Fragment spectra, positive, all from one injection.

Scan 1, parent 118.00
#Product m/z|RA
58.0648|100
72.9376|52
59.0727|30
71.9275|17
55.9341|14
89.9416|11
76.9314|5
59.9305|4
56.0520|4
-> Likely inorganic or metal-containing ion. It comes off at 6.1 min.

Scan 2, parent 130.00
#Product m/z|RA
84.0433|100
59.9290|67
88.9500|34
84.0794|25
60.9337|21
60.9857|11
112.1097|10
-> Likely inorganic or metal-containing ion. This scan alone may not settle the call. It comes off at 6.1 min.

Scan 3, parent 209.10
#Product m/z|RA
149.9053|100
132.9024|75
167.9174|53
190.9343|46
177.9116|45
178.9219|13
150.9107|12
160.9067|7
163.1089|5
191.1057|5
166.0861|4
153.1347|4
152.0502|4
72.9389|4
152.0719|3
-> Likely inorganic or metal-containing ion. It comes off at 6.1 min.

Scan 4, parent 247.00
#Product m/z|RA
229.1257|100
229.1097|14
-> Likely inorganic or metal-containing ion. This scan alone may not settle the call. It comes off at 6.1 min.

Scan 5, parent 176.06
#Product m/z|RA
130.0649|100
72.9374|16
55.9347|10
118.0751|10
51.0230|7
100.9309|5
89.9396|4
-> Likely inorganic or metal-containing ion. This scan alone may not settle the call. It comes off at 6.1 min.

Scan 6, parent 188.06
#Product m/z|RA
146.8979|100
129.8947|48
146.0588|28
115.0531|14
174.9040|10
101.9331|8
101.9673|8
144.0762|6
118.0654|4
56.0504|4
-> Likely inorganic or metal-containing ion. This scan alone may not settle the call. It comes off at 6.1 min.

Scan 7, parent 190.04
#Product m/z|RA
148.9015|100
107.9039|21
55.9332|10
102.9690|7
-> Likely inorganic or metal-containing ion. This scan alone may not settle the call. It comes off at 6.1 min.

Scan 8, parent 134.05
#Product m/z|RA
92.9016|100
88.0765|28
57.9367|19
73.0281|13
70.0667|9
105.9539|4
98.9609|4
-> Likely inorganic or metal-containing ion. This scan alone may not settle the call. It comes off at 6.1 min.

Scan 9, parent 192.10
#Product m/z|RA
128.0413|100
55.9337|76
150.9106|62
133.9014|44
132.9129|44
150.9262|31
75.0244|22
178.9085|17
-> Likely inorganic or metal-containing ion. This scan alone may not settle the call. It comes off at 6.1 min.

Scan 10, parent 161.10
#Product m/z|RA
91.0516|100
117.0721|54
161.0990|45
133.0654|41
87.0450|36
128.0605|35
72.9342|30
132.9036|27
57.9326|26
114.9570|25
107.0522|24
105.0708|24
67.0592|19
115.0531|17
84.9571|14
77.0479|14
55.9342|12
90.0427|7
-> Likely inorganic or metal-containing ion. This scan alone may not settle the call. It comes off at 6.2 min.

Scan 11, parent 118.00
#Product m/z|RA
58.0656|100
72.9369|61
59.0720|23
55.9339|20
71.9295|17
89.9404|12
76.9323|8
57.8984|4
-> Likely inorganic or metal-containing ion. It comes off at 6.2 min.

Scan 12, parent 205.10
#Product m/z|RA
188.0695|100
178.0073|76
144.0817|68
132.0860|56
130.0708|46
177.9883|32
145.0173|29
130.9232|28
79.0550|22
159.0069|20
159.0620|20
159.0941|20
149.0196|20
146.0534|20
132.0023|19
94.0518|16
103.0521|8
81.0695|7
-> Low-mass fragments fit 81.0695 C6H9+. It comes off at 6.2 min.

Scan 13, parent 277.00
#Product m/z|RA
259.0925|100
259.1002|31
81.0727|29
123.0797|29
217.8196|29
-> Likely inorganic or metal-containing ion. This scan alone may not settle the call. It comes off at 6.2 min.

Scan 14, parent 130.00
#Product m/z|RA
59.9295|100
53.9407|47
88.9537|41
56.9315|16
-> Likely inorganic or metal-containing ion. This scan alone may not settle the call. It comes off at 6.2 min.

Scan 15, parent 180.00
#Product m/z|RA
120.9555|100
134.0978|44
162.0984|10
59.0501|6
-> Likely inorganic or metal-containing ion. This scan alone may not settle the call. It comes off at 6.2 min.

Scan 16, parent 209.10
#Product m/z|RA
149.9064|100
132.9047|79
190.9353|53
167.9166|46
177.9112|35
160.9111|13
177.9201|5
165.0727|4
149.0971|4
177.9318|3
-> Likely inorganic or metal-containing ion. The spectrum may be mixed. It comes off at 6.2 min.

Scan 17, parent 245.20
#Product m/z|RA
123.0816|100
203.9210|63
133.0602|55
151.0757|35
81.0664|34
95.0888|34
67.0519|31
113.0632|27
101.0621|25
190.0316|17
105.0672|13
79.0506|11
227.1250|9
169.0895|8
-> Likely inorganic or metal-containing ion. This scan alone may not settle the call. It comes off at 6.2 min.

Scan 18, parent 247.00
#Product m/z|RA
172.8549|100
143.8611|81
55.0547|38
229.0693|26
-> Likely inorganic or metal-containing ion. This scan alone may not settle the call. It comes off at 6.2 min.

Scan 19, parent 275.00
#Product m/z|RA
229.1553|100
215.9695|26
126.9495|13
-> Likely inorganic or metal-containing ion. This scan alone may not settle the call. It comes off at 6.2 min.

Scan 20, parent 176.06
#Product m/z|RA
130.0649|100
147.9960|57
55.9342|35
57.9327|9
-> Likely inorganic or metal-containing ion. This scan alone may not settle the call. It comes off at 6.2 min.

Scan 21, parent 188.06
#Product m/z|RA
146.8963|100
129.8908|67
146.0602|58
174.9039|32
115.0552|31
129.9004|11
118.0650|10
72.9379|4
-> Likely inorganic or metal-containing ion. It comes off at 6.2 min.

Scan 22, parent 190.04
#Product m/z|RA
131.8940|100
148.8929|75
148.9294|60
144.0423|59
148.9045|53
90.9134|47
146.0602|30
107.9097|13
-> Likely inorganic or metal-containing ion. This scan alone may not settle the call. It comes off at 6.2 min.

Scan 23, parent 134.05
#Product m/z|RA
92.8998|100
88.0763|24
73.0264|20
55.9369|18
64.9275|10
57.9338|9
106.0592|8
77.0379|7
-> Likely inorganic or metal-containing ion. This scan alone may not settle the call. It comes off at 6.2 min.

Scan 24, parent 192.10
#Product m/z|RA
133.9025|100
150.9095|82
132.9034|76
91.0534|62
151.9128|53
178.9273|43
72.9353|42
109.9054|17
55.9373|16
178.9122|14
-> Likely inorganic or metal-containing ion. It comes off at 6.2 min.

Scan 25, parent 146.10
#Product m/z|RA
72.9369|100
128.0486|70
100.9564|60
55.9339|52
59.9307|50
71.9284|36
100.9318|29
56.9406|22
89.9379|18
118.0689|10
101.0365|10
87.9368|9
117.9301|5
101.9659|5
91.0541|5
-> Likely inorganic or metal-containing ion. This scan alone may not settle the call. It comes off at 6.2 min.

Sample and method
Organism or sample type: Mus musculus
Acquired on: ABI Sciex 5600 TripleTOF
Preparation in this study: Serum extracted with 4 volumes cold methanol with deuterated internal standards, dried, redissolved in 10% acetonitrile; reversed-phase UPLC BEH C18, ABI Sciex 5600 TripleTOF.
This injection: genotype: Ahr heterozygous (Ahr+/-); material: serum; treatment: none (chow diet); chromatography: Reversed phase; ACQUITY UPLC BEH C18 (100 x 2.1mm,1.7um)
Project: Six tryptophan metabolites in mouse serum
